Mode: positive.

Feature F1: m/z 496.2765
strong (>30%): 70.0657 [C4H8N+] 183.1497 [C10H19N2O+] 266.1147 [C12H16N3O4+] 351.2039 [C17H27N4O4+]
medium (5-30%): 86.0964 [C5H12N+] 110.0714 [C5H8N3+] 116.0698 120.0806 [C8H10N+] 155.0810 183.0776 [C8H11N2O3+] 211.1444 [C11H19N2O2+] 213.1243 [C10H17N2O3+] 267.1184 352.2072
Ion C23H38N5O7+, likely [M+H]+ of C23H37N5O7; structure open. Retention time: 176 s.
Ranked candidates for C23H37N5O7 [M+H]+: CCC(C)C(NC(=O)C1CCCN1C(=O)CNC(=O)C1CCC(=O)N1)C(=O)NC(C(=O)O)C(C)C (in silico): 0.09; CC(C)CC(NC(=O)C1CCCN1C(=O)CNC(=O)C1CCC(=O)N1)C(=O)NC(C(=O)O)C(C)C (in silico): 0.03; none of these: 0.88

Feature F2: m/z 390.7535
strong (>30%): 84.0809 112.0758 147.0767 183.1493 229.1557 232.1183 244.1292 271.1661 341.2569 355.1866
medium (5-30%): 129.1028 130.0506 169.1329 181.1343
Low-mass fragments fit 147.0767 C5H11N2O3+, 130.0506 C5H8NO3+, 129.1028 C6H13N2O+, 84.0809 C5H10N+. Commonly read as 84.0809 (lysine or pipecolate immonium), though other structures fit. Retention time: 160 s.

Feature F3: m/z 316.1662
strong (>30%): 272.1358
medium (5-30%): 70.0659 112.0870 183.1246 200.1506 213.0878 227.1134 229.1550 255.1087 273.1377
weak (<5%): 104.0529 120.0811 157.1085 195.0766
Low-mass fragments fit 112.0870 C5H10N3+, 70.0659 C4H8N+. Commonly read as 70.0659 (proline immonium), though other structures fit. Retention time: 154 s.

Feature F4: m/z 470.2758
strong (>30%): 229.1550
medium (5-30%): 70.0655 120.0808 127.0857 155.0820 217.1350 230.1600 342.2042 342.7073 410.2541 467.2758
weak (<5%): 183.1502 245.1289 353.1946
Low-mass fragments fit 155.0820 C7H11N2O2+, 120.0808 C8H10N+, 70.0655 C4H8N+. Commonly read as 70.0655 (proline immonium), though other structures fit. Retention time: 186 s.

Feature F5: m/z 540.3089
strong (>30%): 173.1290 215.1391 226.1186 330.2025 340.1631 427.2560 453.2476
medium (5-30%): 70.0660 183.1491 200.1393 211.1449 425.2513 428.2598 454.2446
Low-mass fragments fit 70.0660 C4H8N+. Commonly read as 70.0660 (proline immonium), though other structures fit. Retention time: 183 s.

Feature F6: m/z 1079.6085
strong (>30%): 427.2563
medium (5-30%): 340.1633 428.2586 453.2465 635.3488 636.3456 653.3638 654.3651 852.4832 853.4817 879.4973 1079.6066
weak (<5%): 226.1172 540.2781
Ion C49H83N12O15+, likely [M+H]+ of C49H82N12O15; structure open. This scan alone may not settle the call. Retention time: 183 s.
Ranked candidates for C49H82N12O15 [M+H]+: CCC(C)C(NC(=O)C(N)CC(N)=O)C(=O)N1CCCC1C(=O)N1CCCC1C(=O)NC(CC(C)C)C(=O)NC(C(=O)NC(CCC(N)=O)C(=O)NC(C(=O)N1CCCC1C(=O)NC(C(=O)O)C(C)C)C(C)O)C(C)O: 0.28; none of these: 0.72

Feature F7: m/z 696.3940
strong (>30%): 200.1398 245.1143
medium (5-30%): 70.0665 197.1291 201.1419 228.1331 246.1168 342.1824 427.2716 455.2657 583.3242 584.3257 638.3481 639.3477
Unknown. Retention time: 217 s.

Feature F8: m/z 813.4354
strong (>30%): 211.1443 [C11H19N2O2+] 217.1194 312.1929 318.1671 528.3034 597.3257
medium (5-30%): 183.1494 [C10H19N2O+] 294.1816 [C15H24N3O3+] 313.1953 383.1936 496.2771 529.3067 598.3293 813.4399 [C36H61N8O13+ precursor]
Ion C36H61N8O13+, likely [M+H]+ of C36H60N8O13; structure open. Retention time: 166 s.

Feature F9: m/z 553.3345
strong (>30%): 244.1296 [C10H18N3O4+]
medium (5-30%): 70.0665 147.0767 [C5H11N2O3+] 183.1499 [C10H19N2O+] 211.1445 [C11H19N2O2+] 227.1038 245.1317 553.3339 [C26H45N6O7+ precursor]
weak (<5%): 86.0963 130.0499 169.1338 [C9H17N2O+] 212.1482 310.2125 343.1980
Tentatively CC(C)CC(N)C(=O)N1CCCC1C(=O)NC(C(=O)N1CCCC1C(=O)NC(CCC(N)=O)C(=O)O)C(C)C or a related isomer (C26H44N6O7, [M+H]+). Retention time: 158 s.
Ranked candidates for C26H44N6O7 [M+H]+: CC(C)CC(N)C(=O)N1CCCC1C(=O)NC(C(=O)N1CCCC1C(=O)NC(CCC(N)=O)C(=O)O)C(C)C: 0.54; CCC(C)C(N)C(=O)N1CCCC1C(=O)NC(C(=O)N1CCCC1C(=O)NC(CCC(N)=O)C(=O)O)C(C)C (in silico): 0.07; none of these: 0.39

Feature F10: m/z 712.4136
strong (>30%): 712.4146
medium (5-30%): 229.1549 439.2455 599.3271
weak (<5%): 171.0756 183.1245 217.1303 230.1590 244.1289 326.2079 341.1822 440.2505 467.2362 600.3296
No annotation. Retention time: 187 s.

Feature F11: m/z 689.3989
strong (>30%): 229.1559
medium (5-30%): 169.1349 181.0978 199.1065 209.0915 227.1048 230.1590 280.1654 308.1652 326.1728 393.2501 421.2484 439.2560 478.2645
Low-mass fragments fit 169.1349 C9H17N2O+. Retention time: 201 s.

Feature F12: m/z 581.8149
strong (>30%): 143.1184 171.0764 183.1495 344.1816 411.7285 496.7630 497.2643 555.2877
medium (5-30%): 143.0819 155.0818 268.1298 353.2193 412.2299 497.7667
Low-mass fragments fit 171.0764 C7H11N2O3+, 143.1184 C7H15N2O+, 143.0819 C6H11N2O2+. Retention time: 156 s.

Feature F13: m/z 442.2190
strong (>30%): 70.0663 [C4H8N+] 84.0446 [C4H6NO+] 86.0969 [C5H12N+] 102.0552 [C4H8NO2+] 110.0711 [C5H8N3+] 116.0709 [C5H10NO2+] 129.1025 [C6H13N2O+] 140.0718 [C7H10NO2+] 199.0723 [C8H11N2O4+] 203.1030 [C8H15N2O4+] 213.1243 [C10H17N2O3+] 217.0823 [C8H13N2O5+] 245.0779 [C9H13N2O6+] 253.1297 [C10H21O7+]
Best ion formula, uncertain: C20H32N3O8+. This ion alone may not settle the call. Retention time: 153 s.

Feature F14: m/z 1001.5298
strong (>30%): 292.1297 421.1719 581.3661 582.3686 617.2925 730.3781 787.3964 1001.5292 [C47H73N10O14+ precursor]
medium (5-30%): 197.1290 [C10H17N2O2+] 215.1395 [C10H19N2O3+] 310.2136 [C16H28N3O3+] 710.4108 731.3818 788.4016
Ion C47H73N10O14+, likely [M+H]+ of C47H72N10O14; structure open. Retention time: 184 s.
Ranked candidates for C47H72N10O14 [M+H]+: CC(C)CC(NC(=O)C(NC(=O)C1CCCN1C(=O)C(CCC(=O)O)NC(=O)C(CCC(N)=O)NC(=O)C(N)Cc1ccc(O)cc1)C(C)C)C(=O)NCC(=O)N1CCCC1C(=O)NC(C(=O)O)C(C)C: 0.37; none of these: 0.63

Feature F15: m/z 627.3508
strong (>30%): 229.1555 [C11H21N2O3+] 286.1766 [C13H24N3O4+] 383.2296 [C18H31N4O5+]
medium (5-30%): 127.0867 [C6H11N2O+] 155.0826 [C7H11N2O2+] 217.1343 [C13H17N2O+] 230.1589 245.1290 [C14H17N2O2+] 252.1343 [C12H18N3O3+] 287.1817 384.2318 530.2988 [C27H40N5O6+] 624.0370 627.3497 [C32H47N6O7+ precursor]
[M+H]+ of C32H46N6O7; probably Isoleucine, L-prolyl-phenylalanyl-prolylglycyl-prolyl-, CCC(C)C(NC(=O)C1CCCN1C(=O)CNC(=O)C1CCCN1C(=O)C(Cc1ccccc1)NC(=O)C1CCCN1)C(=O)O or a near isomer. Retention time: 186 s.
Ranked candidates for C32H46N6O7 [M+H]+: Isoleucine, L-prolyl-phenylalanyl-prolylglycyl-prolyl-, CCC(C)C(NC(=O)C1CCCN1C(=O)CNC(=O)C1CCCN1C(=O)C(Cc1ccccc1)NC(=O)C1CCCN1)C(=O)O: 0.70; CC(C)CC(NC(=O)C1CCCN1C(=O)CNC(=O)C1CCCN1C(=O)C(Cc1ccccc1)NC(=O)C1CCCN1)C(=O)O (in silico): 0.03; none of these: 0.27

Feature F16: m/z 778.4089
strong (>30%): 454.2297 511.2510 778.4115 [C35H56N9O11+ precursor]
medium (5-30%): 127.0871 [C6H11N2O+] 155.0818 [C7H11N2O2+] 187.1077 [C8H15N2O3+] 244.1294 [C10H18N3O4+] 325.1527 357.1779 394.2477 422.2407 455.2325 512.2540 592.3099
Ion C35H56N9O11+, likely [M+H]+ of C35H55N9O11; structure open. Retention time: 157 s.
Ranked candidates for C35H55N9O11 [M+H]+: CC(C)CC(NC(=O)C1CCCN1C(=O)CN)C(=O)NCC(=O)N1CCCC1C(=O)N1CC(O)CC1C(=O)NCC(=O)N1CCCC1C(=O)NC(C)C(=O)O (in silico): 0.11; none of these: 0.89

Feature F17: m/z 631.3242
strong (>30%): 244.1298 631.3243 [C26H47N8O8S+ precursor]
medium (5-30%): 147.0769 [C5H11N2O3+] 227.1092 229.1550 [C11H21N2O3+] 240.1346 [C11H18N3O3+] 245.1324 255.1096 272.1357 369.1922 387.2025 391.1985 518.2403 [C20H36N7O7S+] 614.2988 [C26H44N7O8S+]
Ion C26H47N8O8S+, likely [M+H]+ of C26H46N8O8S; structure open. This scan alone may not settle the call. Retention time: 154 s.

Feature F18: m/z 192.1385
strong (>30%): 91.0556 119.0495 [C8H7O+]
medium (5-30%): 109.0678 118.0652 [C8H8N+] 138.0659 164.1088 192.1396 [C12H18NO+ precursor]
weak (<5%): 146.1000
Composition C12H18NO+; not identified further. This scan alone may not settle the call. Retention time: 233 s.

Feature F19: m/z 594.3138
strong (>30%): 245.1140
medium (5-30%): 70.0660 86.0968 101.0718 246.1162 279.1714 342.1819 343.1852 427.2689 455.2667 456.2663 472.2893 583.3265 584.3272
Low-mass fragments fit 101.0718 C4H9N2O+, 86.0968 C5H12N+, 70.0660 C4H8N+. Retention time: 192 s.

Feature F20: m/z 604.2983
strong (>30%): 136.0754 [C8H10NO+] 169.1333 [C9H17N2O+] 197.1288 [C10H17N2O2+] 227.1032 [C10H15N2O4+] 233.1292 [C13H17N2O2+] 261.1245 [C14H17N2O3+] 326.1708 [C15H24N3O5+] 360.1927 [C19H26N3O4+] 441.2339 [C20H33N4O7+] 489.2360 [C24H33N4O7+] 604.2961 [C29H42N5O9+ precursor]
medium (5-30%): 171.0771 [C7H11N2O3+] 327.1732 490.2385
[M+H]+ of C29H41N5O9; probably beta-casochemotide-1, CC(C)C(NC(=O)C1CCCN1C(=O)C(N)Cc1ccc(O)cc1)C(=O)NC(CCC(=O)O)C(=O)N1CCCC1C(=O)O or a near isomer. Retention time: 158 s.
Ranked candidates for C29H41N5O9 [M+H]+: beta-casochemotide-1, CC(C)C(NC(=O)C1CCCN1C(=O)C(N)Cc1ccc(O)cc1)C(=O)NC(CCC(=O)O)C(=O)N1CCCC1C(=O)O: 0.72; none of these: 0.28

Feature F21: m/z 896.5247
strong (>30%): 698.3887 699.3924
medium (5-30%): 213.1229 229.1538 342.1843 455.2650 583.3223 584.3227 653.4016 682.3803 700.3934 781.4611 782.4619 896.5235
Best ion formula, uncertain: C45H70N9O10+. Retention time: 198 s.

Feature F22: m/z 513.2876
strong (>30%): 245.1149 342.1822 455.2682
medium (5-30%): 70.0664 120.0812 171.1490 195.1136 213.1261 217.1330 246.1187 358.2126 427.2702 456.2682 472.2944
Low-mass fragments fit 120.0812 C8H10N+. Retention time: 197 s.

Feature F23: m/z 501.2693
strong (>30%): 70.0662 [C4H8N+] 136.0764 [C8H10NO+] 155.0815 [C7H11N2O2+] 169.1336 [C9H17N2O+] 215.1395 [C10H19N2O3+] 272.1622 [C12H22N3O4+] 292.1306 [C14H18N3O4+]
medium (5-30%): 127.0872 [C6H11N2O+] 181.0968 [C9H13N2O2+] 197.1291 [C10H17N2O2+] 216.1426 229.1553 [C11H21N2O3+] 310.2156 421.1715
Ion C21H37N6O8+, likely [M+H]+ of C21H36N6O8; structure open. This scan alone may not settle the call. Retention time: 184 s.

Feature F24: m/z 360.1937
strong (>30%): 70.0662 [C4H8N+] 116.0708 [C5H10NO2+] 120.0811 [C8H10N+] 213.1240 [C10H17N2O3+]
medium (5-30%): 86.0971 [C5H12N+] 98.0599 [C5H8NO+] 121.0853 169.1337 [C9H17N2O+] 214.1272 217.1334 [C13H17N2O+] 229.1560 [C11H21N2O3+] 245.1284 [C14H17N2O2+]
weak (<5%): 104.0541 201.1240
[M+H]+ of C19H25N3O4; probably Phe-Pro-Pro, NC(Cc1ccccc1)C(=O)N1CCCC1C(=O)N1CCCC1C(=O)O or a near isomer. Likely class: Polypeptides. Retention time: 164 s.
Ranked candidates for C19H25N3O4 [M+H]+: Phe-Pro-Pro, NC(Cc1ccccc1)C(=O)N1CCCC1C(=O)N1CCCC1C(=O)O: 0.71; none of these: 0.29

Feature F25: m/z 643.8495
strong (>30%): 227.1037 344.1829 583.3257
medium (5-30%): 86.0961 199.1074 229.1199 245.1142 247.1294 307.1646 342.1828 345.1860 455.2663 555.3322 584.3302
Low-mass fragments fit 86.0961 C5H12N+. Retention time: 200 s.

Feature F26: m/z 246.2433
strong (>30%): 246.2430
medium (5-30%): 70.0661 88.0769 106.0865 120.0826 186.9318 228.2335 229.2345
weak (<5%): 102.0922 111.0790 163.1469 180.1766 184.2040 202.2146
Composition C14H32NO2+; not identified further. This scan alone may not settle the call. Retention time: 224 s.

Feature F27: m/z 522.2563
strong (>30%): 136.0756 [C8H10NO+] 171.0769 [C7H11N2O3+] 213.1242 [C10H17N2O3+] 302.1716 [C13H24N3O5+]
medium (5-30%): 86.0607 [C4H8NO+] 86.0964 [C5H12N+] 143.0822 [C6H11N2O2+] 189.1235 [C8H17N2O3+] 193.0972 [C10H13N2O2+] 264.1228 [C14H18NO4+] 303.1753 343.1660 [C19H23N2O4+] 438.2078 486.2238
Best ion formula, uncertain: C24H36N5O8+. Retention time: 162 s.

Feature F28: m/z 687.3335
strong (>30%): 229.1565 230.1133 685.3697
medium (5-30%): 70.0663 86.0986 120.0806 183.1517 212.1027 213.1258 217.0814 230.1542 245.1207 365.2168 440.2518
Low-mass fragments fit 120.0806 C8H10N+. Retention time: 198 s.

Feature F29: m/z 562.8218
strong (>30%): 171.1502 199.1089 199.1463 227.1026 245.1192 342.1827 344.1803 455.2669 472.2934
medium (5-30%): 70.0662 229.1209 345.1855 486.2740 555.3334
Low-mass fragments fit 171.1502 C9H19N2O+, 70.0662 C4H8N+. Commonly read as 70.0662 (proline immonium), though other structures fit. Retention time: 205 s.

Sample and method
Organism or sample type: Bacteroides vulgatus
Instrument: impact HD
Study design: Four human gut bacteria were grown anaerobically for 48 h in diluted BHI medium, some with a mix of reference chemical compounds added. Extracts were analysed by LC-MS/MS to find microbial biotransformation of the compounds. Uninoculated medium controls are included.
This injection: strain: ATCC 8482; extract: methanol-water (1:1); material: bacterial culture; medium: diluted BHI; time: 48 h; setting: anaerobic; treatment: no compound mix (control)
Project: Human Gut Bacteria Pilot Biotransformation 48h
Tags: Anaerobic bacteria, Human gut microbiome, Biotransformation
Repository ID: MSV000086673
